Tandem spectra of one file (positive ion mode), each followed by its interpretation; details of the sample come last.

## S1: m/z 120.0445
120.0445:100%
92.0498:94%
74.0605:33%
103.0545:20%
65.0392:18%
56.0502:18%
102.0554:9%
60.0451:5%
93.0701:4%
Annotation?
[M+H-H2O]+ of C7H7NO2, probably 2-Aminobenzoic acid, Nc1ccccc1C(=O)O. (p = 0.85). Elutes at 117 s.
Candidates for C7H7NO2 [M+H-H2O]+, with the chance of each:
0.85 2-Aminobenzoic acid, Nc1ccccc1C(=O)O
0.15 none of these
Annotated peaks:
65.0392: C5H5+ loss of C2HNO
92.0498: C6H6N+ loss of CO
120.0445: C7H6NO+ precursor

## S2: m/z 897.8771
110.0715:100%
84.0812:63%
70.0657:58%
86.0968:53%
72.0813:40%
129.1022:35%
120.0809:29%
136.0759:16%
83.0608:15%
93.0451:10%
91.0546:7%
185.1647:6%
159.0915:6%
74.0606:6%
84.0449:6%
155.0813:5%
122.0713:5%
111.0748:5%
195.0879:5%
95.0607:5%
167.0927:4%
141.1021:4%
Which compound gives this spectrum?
Low-mass fragments fit 159.0915 C10H11N2+, 122.0713 C6H8N3+, 120.0809 C8H10N+, 110.0715 C5H8N3+, 93.0451 C5H5N2+, 91.0546 C7H7+, 86.0968 C5H12N+, 84.0812 C5H10N+, 84.0449 C4H6NO+, 83.0608 C4H7N2+, 74.0606 C3H8NO+, 72.0813 C4H10N+, 70.0657 C4H8N+. Possible markers: 120.0809 (phenylalanine immonium), 110.0715 (histidine immonium), 86.0968 (leucine or isoleucine immonium). Elutes at 144 s.

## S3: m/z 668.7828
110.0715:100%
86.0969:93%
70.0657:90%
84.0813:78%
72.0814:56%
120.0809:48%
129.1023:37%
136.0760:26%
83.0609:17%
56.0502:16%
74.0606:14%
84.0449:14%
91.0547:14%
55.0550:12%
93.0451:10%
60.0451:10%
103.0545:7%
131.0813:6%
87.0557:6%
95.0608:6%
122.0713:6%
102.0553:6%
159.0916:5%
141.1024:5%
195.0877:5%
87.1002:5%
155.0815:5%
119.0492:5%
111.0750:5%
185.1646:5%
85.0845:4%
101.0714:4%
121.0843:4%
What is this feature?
Low-mass fragments fit 159.0916 C10H11N2+, 131.0813 C5H11N2O2+, 122.0713 C6H8N3+, 120.0809 C8H10N+, 110.0715 C5H8N3+, 103.0545 C8H7+, 102.0553 C4H8NO2+, 95.0608 C5H7N2+, 93.0451 C5H5N2+, 91.0547 C7H7+, 87.0557 C3H7N2O+, 86.0969 C5H12N+, 84.0813 C5H10N+, 84.0449 C4H6NO+, 83.0609 C4H7N2+, 74.0606 C3H8NO+, 72.0814 C4H10N+, 70.0657 C4H8N+, 60.0451 C2H6NO+, 56.0502 C3H6N+, 55.0550 C4H7+. Possible markers: 120.0809 (phenylalanine immonium), 110.0715 (histidine immonium), 86.0969 (leucine or isoleucine immonium). Elutes at 144 s.

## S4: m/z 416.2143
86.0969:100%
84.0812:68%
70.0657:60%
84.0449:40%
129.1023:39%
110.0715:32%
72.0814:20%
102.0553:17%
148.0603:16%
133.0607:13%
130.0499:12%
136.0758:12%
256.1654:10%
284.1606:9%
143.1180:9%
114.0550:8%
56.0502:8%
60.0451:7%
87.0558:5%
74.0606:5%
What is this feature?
Low-mass fragments fit 130.0499 C5H8NO3+, 114.0550 C5H8NO2+, 110.0715 C5H8N3+, 102.0553 C4H8NO2+, 87.0558 C3H7N2O+, 86.0969 C5H12N+, 84.0812 C5H10N+, 84.0449 C4H6NO+, 72.0814 C4H10N+, 70.0657 C4H8N+, 60.0451 C2H6NO+, 56.0502 C3H6N+. Possible markers: 110.0715 (histidine immonium), 86.0969 (leucine or isoleucine immonium), 84.0812 (lysine or pipecolate immonium). Elutes at 122 s.

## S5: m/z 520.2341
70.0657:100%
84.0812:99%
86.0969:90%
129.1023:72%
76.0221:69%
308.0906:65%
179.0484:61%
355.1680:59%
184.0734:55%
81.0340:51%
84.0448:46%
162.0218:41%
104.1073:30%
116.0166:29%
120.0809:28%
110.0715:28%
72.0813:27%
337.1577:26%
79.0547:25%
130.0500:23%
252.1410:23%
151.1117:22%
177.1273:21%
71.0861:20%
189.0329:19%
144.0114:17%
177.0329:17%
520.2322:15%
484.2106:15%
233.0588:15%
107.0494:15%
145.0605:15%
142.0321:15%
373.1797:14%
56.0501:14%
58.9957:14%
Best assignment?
Low-mass fragments fit 145.0605 C5H9N2O3+, 130.0500 C5H8NO3+, 120.0809 C8H10N+, 110.0715 C5H8N3+, 107.0494 C7H7O+, 104.1073 C5H14NO+, 86.0969 C5H12N+, 84.0812 C5H10N+, 84.0448 C4H6NO+, 81.0340 C5H5O+, 79.0547 C6H7+, 72.0813 C4H10N+, 71.0861 C5H11+, 70.0657 C4H8N+, 56.0501 C3H6N+. Possible markers: 120.0809 (phenylalanine immonium), 110.0715 (histidine immonium), 104.1073 (choline). Elutes at 139 s.

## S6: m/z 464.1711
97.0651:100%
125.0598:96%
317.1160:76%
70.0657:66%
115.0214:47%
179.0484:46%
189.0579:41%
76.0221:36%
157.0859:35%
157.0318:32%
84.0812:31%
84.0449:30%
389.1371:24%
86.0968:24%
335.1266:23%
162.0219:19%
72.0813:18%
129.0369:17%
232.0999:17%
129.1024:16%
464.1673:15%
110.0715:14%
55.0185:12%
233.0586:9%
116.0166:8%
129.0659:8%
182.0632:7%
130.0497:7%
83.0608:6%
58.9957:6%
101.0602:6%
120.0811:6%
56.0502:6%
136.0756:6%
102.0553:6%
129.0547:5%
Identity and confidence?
Best ion formula, uncertain: C18H30N3O9S+. (p = 0.69). Elutes at 129 s.
Annotated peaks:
55.0185: C3H3O+
56.0502: C3H6N+
58.9957: C2H3S+
70.0657: C4H8N+
72.0813: C4H10N+
76.0221: C2H6NS+
83.0608: C4H7N2+
84.0449: C4H6NO+
84.0812: C5H10N+
86.0968: C5H12N+
97.0651: C6H9O+
101.0602: C5H9O2+
102.0553: C4H8NO2+
110.0715: C5H8N3+
115.0214: C5H7OS+
116.0166: C4H6NOS+
120.0811: C8H10N+
125.0598: C7H9O2+
129.0369: C6H9OS+
129.0547: C6H9O3+
129.0659: C5H9N2O2+
129.1024: C6H13N2O+
130.0497: C5H8NO3+
136.0756: C8H10NO+
157.0318: C7H9O2S+
157.0859: C8H13O3+
162.0219: C5H8NO3S+
179.0484: C5H11N2O3S+
182.0632: C9H12NOS+
189.0579: C8H13O3S+
317.1160: C13H21N2O5S+ loss of C5H9NO4
335.1266: C13H23N2O6S+ loss of C5H7NO3
389.1371: C16H25N2O7S+ loss of C2H5NO2
464.1673: C18H30N3O9S+ precursor

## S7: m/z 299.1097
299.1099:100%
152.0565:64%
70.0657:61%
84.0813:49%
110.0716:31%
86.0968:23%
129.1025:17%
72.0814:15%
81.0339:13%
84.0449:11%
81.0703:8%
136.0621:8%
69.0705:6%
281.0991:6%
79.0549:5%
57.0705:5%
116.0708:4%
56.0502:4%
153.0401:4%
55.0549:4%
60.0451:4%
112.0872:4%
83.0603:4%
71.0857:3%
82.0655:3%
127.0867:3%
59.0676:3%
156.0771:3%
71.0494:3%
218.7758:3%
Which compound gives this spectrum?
Ranked ion formulas (unconfirmed): C10H15N6O5+ 0.61. If right, neutral C10H14N6O5, [M+H]+. If C10H15N6O5+: assigned ions: 281.0991 C10H13N6O4+, 156.0771 C6H10N3O2+, 136.0621 C5H6N5+, 129.1025 C6H13N2O+, 127.0867 C6H11N2O+, 116.0708 C5H10NO2+, 112.0872 C5H10N3+, 110.0716 C5H8N3+, 86.0968 C5H12N+, 84.0813 C5H10N+, 84.0449 C4H6NO+, 83.0603 C4H7N2+, 82.0655 C5H8N+, 81.0703 C6H9+, 81.0339 C5H5O+, 79.0549 C6H7+, 72.0814 C4H10N+, 71.0857 C5H11+, 71.0494 C4H7O+, 70.0657 C4H8N+, 69.0705 C5H9+, 60.0451 C2H6NO+, 57.0705 C4H9+, 56.0502 C3H6N+, 55.0549 C4H7+. Elutes at 119 s.

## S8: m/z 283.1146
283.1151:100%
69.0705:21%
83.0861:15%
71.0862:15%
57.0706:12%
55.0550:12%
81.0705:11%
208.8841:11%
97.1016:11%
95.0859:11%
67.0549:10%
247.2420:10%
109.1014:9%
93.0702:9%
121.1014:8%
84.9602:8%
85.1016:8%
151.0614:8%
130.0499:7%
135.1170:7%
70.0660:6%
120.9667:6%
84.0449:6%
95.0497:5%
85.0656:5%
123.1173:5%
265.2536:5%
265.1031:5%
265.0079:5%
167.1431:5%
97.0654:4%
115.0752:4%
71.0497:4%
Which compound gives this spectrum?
Low-mass fragments fit 130.0499 C5H8NO3+, 123.1173 C9H15+, 121.1014 C9H13+, 109.1014 C8H13+, 97.1016 C7H13+, 97.0654 C6H9O+, 95.0859 C7H11+, 95.0497 C6H7O+, 93.0702 C7H9+, 85.1016 C6H13+, 85.0656 C5H9O+, 84.0449 C4H6NO+, 83.0861 C6H11+, 81.0705 C6H9+, 71.0862 C5H11+, 71.0497 C4H7O+, 70.0660 C4H8N+, 69.0705 C5H9+, 67.0549 C5H7+, 57.0706 C4H9+, 55.0550 C4H7+. Possible markers: 84.0449 (glutamate or glutamine fragment), 70.0660 (proline immonium). Elutes at 111 s.

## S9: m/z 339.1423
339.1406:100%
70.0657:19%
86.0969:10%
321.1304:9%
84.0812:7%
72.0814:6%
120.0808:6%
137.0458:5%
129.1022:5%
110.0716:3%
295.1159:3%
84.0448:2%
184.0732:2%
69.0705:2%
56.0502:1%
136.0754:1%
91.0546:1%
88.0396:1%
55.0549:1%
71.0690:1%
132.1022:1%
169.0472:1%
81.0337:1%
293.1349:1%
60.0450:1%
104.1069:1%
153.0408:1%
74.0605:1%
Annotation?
Low-mass fragments fit 132.1022 C6H14NO2+, 120.0808 C8H10N+, 110.0716 C5H8N3+, 91.0546 C7H7+, 88.0396 C3H6NO2+, 86.0969 C5H12N+, 84.0812 C5H10N+, 84.0448 C4H6NO+, 72.0814 C4H10N+, 70.0657 C4H8N+, 69.0705 C5H9+, 56.0502 C3H6N+, 55.0549 C4H7+. Possible markers: 120.0808 (phenylalanine immonium), 110.0716 (histidine immonium), 84.0812 (lysine or pipecolate immonium). Elutes at 136 s.

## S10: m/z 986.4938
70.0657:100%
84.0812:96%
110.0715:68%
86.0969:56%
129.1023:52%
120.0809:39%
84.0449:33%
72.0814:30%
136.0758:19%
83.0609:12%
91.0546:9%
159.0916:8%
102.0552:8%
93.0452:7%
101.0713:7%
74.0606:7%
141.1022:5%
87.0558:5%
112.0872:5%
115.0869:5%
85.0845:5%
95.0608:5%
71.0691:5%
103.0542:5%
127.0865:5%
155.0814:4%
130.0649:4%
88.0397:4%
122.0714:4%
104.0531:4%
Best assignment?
Low-mass fragments fit 159.0916 C10H11N2+, 120.0809 C8H10N+, 112.0872 C5H10N3+, 110.0715 C5H8N3+, 102.0552 C4H8NO2+, 101.0713 C4H9N2O+, 93.0452 C5H5N2+, 91.0546 C7H7+, 87.0558 C3H7N2O+, 86.0969 C5H12N+, 84.0812 C5H10N+, 84.0449 C4H6NO+, 83.0609 C4H7N2+, 74.0606 C3H8NO+, 72.0814 C4H10N+, 70.0657 C4H8N+. Possible markers: 120.0809 (phenylalanine immonium), 110.0715 (histidine immonium), 86.0969 (leucine or isoleucine immonium). Elutes at 143 s.

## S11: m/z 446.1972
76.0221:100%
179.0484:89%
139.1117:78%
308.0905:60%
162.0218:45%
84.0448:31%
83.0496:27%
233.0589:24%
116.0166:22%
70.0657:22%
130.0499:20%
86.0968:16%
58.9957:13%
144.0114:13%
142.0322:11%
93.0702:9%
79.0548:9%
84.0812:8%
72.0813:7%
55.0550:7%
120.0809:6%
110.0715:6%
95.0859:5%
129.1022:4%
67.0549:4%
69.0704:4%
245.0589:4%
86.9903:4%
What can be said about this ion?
Best ion formula, uncertain: C19H32N3O7S+. (p = 0.88). Elutes at 138 s.
Candidates, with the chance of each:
0.15 CCCCCCC=CC(=O)NC(CCC(=O)NC(CS)C(=O)NCC(=O)O)C(=O)O as [M+H]+
0.11 CCCCC=CC(CC=O)SCC(NC(=O)CCC(N)C(=O)O)C(=O)NCC(=O)O as [M+H]+
0.05 GSHNA, CCCCCC1OC(O)CC1SCC(NC(=O)CCC(N)C(=O)O)C(=O)NCC(=O)O as [M+H-H2O]+
0.04 4-hydroxynonenal glutathione, CCCCCC(O)C(CC=O)SCC(NC(=O)CCC(N)C(=O)O)C(=O)NCC(=O)O as [M+H-H2O]+
0.65 none of these
Annotated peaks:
55.0550: C4H7+
58.9957: C2H3S+
67.0549: C5H7+
69.0704: C5H9+
70.0657: C4H8N+
72.0813: C4H10N+
76.0221: C2H6NS+
79.0548: C6H7+
83.0496: C5H7O+
84.0448: C4H6NO+
84.0812: C5H10N+
86.0968: C5H12N+
86.9903: C3H3OS+
93.0702: C7H9+
95.0859: C7H11+
110.0715: C5H8N3+
116.0166: C4H6NOS+
120.0809: C8H10N+
129.1022: C6H13N2O+
130.0499: C5H8NO3+
139.1117: C9H15O+
142.0322: C6H8NOS+
144.0114: C5H6NO2S+
162.0218: C5H8NO3S+
308.0905: C10H18N3O6S+ loss of C9H14O

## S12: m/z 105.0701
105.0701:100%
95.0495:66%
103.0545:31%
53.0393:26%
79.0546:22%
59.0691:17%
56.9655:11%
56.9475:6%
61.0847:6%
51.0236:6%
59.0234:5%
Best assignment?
The ion is C8H9+. Elutes at 115 s.

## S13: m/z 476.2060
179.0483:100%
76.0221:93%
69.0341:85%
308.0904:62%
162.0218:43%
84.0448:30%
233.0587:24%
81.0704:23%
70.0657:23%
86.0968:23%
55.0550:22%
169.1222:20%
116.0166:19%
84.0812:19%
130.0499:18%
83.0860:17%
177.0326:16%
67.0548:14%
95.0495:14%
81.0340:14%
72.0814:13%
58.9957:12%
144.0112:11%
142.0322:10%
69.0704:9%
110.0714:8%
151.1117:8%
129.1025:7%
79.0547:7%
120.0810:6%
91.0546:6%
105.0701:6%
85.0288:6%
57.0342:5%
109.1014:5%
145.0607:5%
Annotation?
Best ion formula, uncertain: C20H34N3O8S+. Likely class: Carboxylic acids and derivatives. (p = 0.69). Elutes at 141 s.
Candidates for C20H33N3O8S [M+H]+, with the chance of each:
0.07 CCCCCC1OC1C(CC=O)SCC(NC(=O)CCC(N)C(=O)O)C(=O)NCC(=O)O (in silico)
0.04 CCCCCC(O)C(C=CC=O)SCC(NC(=O)CCC(N)C(=O)O)C(=O)NCC(=O)O (in silico)
0.89 none of these
Annotated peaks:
55.0550: C4H7+
57.0342: C3H5O+
58.9957: C2H3S+
67.0548: C5H7+
69.0341: C4H5O+
69.0704: C5H9+
70.0657: C4H8N+
72.0814: C4H10N+
76.0221: C2H6NS+
79.0547: C6H7+
81.0340: C5H5O+
81.0704: C6H9+
83.0860: C6H11+
84.0448: C4H6NO+
84.0812: C5H10N+
85.0288: C4H5O2+
86.0968: C5H12N+
91.0546: C7H7+
95.0495: C6H7O+
105.0701: C8H9+
109.1014: C8H13+
110.0714: C5H8N3+
116.0166: C4H6NOS+
120.0810: C8H10N+
129.1025: C6H13N2O+
130.0499: C5H8NO3+
142.0322: C6H8NOS+
144.0112: C5H6NO2S+
145.0607: C5H9N2O3+
151.1117: C10H15O+
169.1222: C10H17O2+
308.0904: C10H18N3O6S+ loss of C10H16O2

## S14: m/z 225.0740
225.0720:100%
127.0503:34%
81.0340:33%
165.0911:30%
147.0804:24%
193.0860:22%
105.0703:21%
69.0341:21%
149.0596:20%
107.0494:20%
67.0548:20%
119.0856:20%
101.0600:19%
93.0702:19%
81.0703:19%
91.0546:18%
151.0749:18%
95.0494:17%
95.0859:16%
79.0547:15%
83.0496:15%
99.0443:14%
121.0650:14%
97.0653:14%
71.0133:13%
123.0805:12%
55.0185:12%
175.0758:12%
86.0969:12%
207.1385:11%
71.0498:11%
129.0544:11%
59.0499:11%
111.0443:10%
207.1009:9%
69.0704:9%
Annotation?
Neutral losses: C2H2O3 to 151.0749. Low-mass fragments fit 119.0856 C9H11+, 101.0600 C5H9O2+, 99.0443 C5H7O2+, 97.0653 C6H9O+, 95.0859 C7H11+, 95.0494 C6H7O+, 93.0702 C7H9+, 83.0496 C5H7O+, 81.0703 C6H9+, 81.0340 C5H5O+, 79.0547 C6H7+, 71.0498 C4H7O+, 71.0133 C3H3O2+, 69.0704 C5H9+, 69.0341 C4H5O+, 67.0548 C5H7+, 59.0499 C3H7O+, 55.0185 C3H3O+. Elutes at 136 s.

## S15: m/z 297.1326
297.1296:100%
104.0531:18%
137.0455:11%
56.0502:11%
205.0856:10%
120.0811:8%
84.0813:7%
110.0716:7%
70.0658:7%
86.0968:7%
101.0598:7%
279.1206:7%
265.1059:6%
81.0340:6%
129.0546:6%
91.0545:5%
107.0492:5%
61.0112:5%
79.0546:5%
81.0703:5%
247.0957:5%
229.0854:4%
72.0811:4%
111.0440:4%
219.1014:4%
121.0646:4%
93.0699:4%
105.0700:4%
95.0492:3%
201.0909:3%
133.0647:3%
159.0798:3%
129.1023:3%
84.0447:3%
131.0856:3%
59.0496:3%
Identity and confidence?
Low-mass fragments fit 131.0856 C10H11+, 120.0811 C8H10N+, 110.0716 C5H8N3+, 105.0700 C8H9+, 93.0699 C7H9+, 91.0545 C7H7+, 86.0968 C5H12N+, 84.0813 C5H10N+, 84.0447 C4H6NO+, 81.0703 C6H9+, 81.0340 C5H5O+, 79.0546 C6H7+, 72.0811 C4H10N+, 70.0658 C4H8N+, 59.0496 C3H7O+, 56.0502 C3H6N+. Possible markers: 120.0811 (phenylalanine immonium), 110.0716 (histidine immonium), 91.0545 (benzyl or tropylium). Elutes at 138 s.

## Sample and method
Organism or sample type: Golden Syrian hamster
Mass spectrometer: Q Exactive Plus
Study design: Golden Syrian hamsters were infected with Leishmania donovani, some also given antibiotics (ABX), alongside naive controls. Liver, gut and spleen extracts were profiled by untargeted LC-MS to find metabolites perturbed by infection in each organ.
Sample: treatment: antibiotics; material: spleen; method: C8 column, positive mode, Q Exactive Plus; health: infected with Leishmania donovani
Project: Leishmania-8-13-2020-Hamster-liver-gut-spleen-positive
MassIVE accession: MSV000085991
